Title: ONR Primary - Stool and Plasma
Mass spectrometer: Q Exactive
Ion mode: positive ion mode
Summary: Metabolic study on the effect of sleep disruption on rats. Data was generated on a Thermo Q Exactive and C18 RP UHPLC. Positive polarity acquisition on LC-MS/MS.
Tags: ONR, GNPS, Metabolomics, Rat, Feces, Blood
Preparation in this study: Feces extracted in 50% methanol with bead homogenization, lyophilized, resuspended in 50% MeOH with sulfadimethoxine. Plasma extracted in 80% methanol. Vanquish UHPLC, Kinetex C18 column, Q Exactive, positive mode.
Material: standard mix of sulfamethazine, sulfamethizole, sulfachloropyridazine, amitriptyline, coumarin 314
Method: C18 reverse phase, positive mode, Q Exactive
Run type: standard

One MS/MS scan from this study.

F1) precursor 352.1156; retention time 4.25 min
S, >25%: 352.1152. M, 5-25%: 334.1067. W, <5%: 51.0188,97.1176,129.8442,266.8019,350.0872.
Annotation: Best ion formula, uncertain: C18H19NNaO5+. This scan alone may not settle the call. Confidence 0.77.
Peaks:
352.1152 = C18H19NNaO5+ (precursor)
334.1067 = C18H17NNaO4+ (loss of H2O)
